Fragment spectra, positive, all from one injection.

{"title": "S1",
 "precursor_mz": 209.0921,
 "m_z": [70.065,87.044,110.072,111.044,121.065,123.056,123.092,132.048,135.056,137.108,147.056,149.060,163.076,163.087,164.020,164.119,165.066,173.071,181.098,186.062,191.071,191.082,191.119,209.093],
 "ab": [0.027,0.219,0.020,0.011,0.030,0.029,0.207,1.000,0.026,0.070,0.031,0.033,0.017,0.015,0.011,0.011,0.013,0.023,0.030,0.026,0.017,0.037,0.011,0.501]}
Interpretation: Precursor loses C3H2O3 to 123.092. Best ion formula, uncertain: C10H13N2O3+. This scan alone may not settle the call. CE 30.

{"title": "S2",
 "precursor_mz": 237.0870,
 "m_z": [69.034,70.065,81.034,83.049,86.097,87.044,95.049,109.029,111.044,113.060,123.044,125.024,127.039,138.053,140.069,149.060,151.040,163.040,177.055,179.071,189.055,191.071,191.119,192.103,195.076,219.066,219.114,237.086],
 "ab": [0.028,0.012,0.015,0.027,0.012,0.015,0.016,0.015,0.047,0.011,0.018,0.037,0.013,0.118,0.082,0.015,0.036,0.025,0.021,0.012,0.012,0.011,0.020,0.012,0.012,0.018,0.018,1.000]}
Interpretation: Precursor loses C2H2O to 195.076. Low-mass fragments fit 151.040 C8H7O3+, 125.024 C6H5O3+, 111.044 C6H7O2+. CE 30.

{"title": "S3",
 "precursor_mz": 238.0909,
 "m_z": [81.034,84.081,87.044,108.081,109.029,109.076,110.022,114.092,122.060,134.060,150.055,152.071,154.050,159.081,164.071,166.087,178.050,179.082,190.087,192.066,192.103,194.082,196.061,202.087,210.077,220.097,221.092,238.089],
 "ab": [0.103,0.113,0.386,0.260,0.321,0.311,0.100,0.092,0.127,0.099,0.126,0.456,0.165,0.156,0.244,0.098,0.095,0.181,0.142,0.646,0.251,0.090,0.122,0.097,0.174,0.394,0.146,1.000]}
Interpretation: Precursor loses CH4S to 190.087. Low-mass fragments fit 152.071 C8H10NO2+, 109.029 C6H5O2+, 87.044 C4H7O2+. CE 30.

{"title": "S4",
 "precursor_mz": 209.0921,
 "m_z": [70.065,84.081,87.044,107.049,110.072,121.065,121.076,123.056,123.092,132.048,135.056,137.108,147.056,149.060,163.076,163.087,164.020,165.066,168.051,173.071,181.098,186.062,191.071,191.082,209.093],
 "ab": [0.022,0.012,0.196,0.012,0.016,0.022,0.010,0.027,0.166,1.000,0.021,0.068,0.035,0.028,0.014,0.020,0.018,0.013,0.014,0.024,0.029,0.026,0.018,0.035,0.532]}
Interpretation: Precursor loses C3H2O3 to 123.092. Best ion formula, uncertain: C10H13N2O3+. This scan alone may not settle the call. CE 30.

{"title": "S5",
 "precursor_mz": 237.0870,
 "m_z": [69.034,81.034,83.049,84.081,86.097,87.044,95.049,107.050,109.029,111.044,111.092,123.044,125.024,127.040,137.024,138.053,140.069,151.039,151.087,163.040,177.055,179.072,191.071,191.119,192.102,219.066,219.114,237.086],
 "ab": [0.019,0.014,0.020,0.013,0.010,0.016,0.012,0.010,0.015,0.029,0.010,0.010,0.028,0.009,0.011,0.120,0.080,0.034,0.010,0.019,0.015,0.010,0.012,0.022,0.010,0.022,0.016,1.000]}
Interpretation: Low-mass fragments fit 151.039 C8H7O3+, 125.024 C6H5O3+, 111.044 C6H7O2+. CE 30.

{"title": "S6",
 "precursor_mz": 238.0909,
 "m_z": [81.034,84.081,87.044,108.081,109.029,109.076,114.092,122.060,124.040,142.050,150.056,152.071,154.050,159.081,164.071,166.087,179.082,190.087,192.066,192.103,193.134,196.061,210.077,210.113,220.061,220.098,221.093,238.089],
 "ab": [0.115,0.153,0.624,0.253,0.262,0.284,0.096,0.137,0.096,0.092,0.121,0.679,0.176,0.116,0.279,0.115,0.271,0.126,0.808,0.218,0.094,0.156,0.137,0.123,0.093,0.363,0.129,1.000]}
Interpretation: Precursor loses CH4S to 190.087. Low-mass fragments fit 152.071 C8H10NO2+, 109.029 C6H5O2+, 87.044 C4H7O2+. CE 30.

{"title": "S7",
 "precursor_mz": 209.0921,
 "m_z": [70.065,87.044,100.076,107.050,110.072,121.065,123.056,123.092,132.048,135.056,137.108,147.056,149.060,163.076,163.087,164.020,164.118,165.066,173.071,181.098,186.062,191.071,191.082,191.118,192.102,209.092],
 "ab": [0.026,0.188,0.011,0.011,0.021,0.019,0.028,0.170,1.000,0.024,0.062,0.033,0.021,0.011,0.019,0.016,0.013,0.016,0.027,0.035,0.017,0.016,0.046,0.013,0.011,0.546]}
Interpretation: Precursor loses C3H2O3 to 123.092. Best ion formula, uncertain: C10H13N2O3+. This scan alone may not settle the call. CE 30.

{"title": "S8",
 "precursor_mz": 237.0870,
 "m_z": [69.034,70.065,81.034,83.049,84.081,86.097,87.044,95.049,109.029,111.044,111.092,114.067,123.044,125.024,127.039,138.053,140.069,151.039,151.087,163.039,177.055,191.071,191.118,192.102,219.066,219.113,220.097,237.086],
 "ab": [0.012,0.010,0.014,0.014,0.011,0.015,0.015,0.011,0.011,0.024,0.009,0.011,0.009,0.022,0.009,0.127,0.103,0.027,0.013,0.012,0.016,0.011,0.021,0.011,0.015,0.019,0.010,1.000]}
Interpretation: Precursor loses C3H2O3 to 151.087. Low-mass fragments fit 151.039 C8H7O3+, 125.024 C6H5O3+, 111.044 C6H7O2+. CE 30.

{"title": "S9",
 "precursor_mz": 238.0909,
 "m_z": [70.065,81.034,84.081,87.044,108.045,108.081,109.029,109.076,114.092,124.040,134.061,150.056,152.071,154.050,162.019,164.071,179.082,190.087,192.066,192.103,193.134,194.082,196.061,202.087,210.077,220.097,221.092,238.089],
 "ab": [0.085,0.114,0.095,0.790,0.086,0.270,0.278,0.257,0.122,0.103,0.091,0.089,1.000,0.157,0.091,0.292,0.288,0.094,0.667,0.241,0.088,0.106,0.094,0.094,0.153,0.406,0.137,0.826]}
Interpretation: Low-mass fragments fit 152.071 C8H10NO2+, 109.029 C6H5O2+, 87.044 C4H7O2+. CE 30.

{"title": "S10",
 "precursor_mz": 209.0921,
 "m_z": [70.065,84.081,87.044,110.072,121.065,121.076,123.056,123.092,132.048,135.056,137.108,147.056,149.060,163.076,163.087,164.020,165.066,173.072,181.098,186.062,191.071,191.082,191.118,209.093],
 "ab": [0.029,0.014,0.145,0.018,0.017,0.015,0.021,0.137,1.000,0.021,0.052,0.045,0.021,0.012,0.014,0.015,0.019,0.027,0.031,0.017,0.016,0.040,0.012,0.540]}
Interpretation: Precursor loses C3H2O3 to 123.092. Best ion formula, uncertain: C10H13N2O3+. This scan alone may not settle the call. CE 30.

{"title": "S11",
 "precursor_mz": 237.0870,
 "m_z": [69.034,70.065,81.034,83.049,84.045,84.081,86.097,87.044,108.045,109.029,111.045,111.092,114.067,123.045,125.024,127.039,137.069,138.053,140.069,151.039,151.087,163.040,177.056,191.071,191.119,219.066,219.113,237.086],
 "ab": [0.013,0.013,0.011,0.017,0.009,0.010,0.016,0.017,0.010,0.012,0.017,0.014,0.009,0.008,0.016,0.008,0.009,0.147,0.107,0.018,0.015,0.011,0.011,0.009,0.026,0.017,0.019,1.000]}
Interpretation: Precursor loses C3H2O3 to 151.087. Low-mass fragments fit 151.039 C8H7O3+, 111.045 C6H7O2+, 83.049 C5H7O+. CE 30.

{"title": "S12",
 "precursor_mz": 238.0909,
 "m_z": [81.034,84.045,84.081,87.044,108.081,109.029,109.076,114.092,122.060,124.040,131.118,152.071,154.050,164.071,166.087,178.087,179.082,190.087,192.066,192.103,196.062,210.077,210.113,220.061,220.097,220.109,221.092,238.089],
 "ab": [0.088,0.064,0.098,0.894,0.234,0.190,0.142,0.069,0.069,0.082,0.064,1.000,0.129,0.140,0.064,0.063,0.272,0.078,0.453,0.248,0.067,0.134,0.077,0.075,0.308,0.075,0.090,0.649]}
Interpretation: Low-mass fragments fit 152.071 C8H10NO2+, 108.081 C7H10N+, 87.044 C4H7O2+. CE 30.

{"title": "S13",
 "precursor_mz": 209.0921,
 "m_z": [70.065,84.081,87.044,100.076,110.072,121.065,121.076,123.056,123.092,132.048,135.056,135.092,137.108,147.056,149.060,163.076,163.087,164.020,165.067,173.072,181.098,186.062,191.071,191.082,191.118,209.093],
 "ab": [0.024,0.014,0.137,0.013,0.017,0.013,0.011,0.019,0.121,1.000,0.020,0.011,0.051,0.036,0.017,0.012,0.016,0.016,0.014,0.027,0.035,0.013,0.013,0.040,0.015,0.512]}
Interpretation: Precursor loses C3H2O3 to 123.092. Best ion formula, uncertain: C10H13N2O3+. This scan alone may not settle the call. CE 30.

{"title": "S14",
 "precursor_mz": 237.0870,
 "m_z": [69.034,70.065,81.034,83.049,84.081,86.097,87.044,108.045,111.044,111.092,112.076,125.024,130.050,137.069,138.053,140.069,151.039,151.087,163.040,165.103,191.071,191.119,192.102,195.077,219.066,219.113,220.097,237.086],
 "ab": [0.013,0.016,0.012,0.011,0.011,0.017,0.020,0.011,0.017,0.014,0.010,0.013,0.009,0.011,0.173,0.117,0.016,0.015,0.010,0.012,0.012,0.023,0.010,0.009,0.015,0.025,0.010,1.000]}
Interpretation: Low-mass fragments fit 151.039 C8H7O3+, 111.044 C6H7O2+, 87.044 C4H7O2+. CE 30.

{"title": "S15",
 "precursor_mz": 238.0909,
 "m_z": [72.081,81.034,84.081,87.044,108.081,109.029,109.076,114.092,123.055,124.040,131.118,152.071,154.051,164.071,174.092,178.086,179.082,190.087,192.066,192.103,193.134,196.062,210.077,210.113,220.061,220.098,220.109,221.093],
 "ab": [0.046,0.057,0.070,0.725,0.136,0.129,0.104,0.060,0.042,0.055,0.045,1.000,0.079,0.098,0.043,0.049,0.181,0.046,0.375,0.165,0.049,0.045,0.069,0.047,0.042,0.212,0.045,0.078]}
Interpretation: Low-mass fragments fit 152.071 C8H10NO2+, 108.081 C7H10N+, 87.044 C4H7O2+. CE 30.

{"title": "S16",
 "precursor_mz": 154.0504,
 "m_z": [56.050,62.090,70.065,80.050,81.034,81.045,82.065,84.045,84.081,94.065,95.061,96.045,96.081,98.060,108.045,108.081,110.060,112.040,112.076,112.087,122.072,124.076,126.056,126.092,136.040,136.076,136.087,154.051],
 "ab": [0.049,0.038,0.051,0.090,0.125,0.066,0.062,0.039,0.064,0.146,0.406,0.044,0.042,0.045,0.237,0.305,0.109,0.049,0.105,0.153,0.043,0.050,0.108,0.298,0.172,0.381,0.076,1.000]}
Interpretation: Precursor loses H2O to 136.040, CO to 126.056, CO2 to 110.060, CH2O2 to 108.045. Fragments: 136.040 C7H6NO2+, 110.060 C6H8NO+, 108.045 C6H6NO+, 81.034 C5H5O+. Ion C7H8NO3+, likely [M+H]+ of C7H7NO3; structure open. CE 40.

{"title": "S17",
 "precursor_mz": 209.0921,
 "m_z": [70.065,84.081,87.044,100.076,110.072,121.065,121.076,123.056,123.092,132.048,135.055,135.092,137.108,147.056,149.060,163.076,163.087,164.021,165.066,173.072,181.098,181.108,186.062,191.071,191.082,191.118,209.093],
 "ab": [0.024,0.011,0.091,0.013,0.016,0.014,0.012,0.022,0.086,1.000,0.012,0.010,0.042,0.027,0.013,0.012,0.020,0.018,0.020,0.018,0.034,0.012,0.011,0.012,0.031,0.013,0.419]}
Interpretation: Best ion formula, uncertain: C10H13N2O3+. This scan alone may not settle the call. CE 30.

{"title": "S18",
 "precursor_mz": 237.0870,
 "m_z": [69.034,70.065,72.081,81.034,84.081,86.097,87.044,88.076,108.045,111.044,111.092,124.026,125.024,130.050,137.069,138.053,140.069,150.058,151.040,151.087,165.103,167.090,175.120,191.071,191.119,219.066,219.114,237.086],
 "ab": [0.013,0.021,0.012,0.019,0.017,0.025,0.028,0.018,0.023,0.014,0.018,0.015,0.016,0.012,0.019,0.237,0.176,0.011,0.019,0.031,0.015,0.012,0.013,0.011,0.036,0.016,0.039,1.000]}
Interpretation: Precursor loses C3H2O3 to 151.087. Low-mass fragments fit 151.087 C8H11N2O+, 108.045 C6H6NO+, 87.044 C4H7O2+. CE 30.

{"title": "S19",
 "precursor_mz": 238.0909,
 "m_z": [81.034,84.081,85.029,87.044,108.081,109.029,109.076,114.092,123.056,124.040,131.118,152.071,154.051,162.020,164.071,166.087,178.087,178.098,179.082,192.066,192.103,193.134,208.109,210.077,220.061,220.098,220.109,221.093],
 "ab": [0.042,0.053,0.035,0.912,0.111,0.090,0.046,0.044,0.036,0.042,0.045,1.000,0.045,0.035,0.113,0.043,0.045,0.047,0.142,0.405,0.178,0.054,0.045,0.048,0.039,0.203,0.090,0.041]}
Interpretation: Low-mass fragments fit 152.071 C8H10NO2+, 108.081 C7H10N+, 87.044 C4H7O2+. CE 30.

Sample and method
MS platform: Thermo Orbitrap Exploris 480
Extract: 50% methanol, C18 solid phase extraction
Material: feces
Clinical group: ME/CFS patient
Sample metadata: sample source: Fecal sample; chromatography: Reversed phase; CORTECS UPLC T3 (50 x 2.1mm, 1.6um); condition: MECFS
Project: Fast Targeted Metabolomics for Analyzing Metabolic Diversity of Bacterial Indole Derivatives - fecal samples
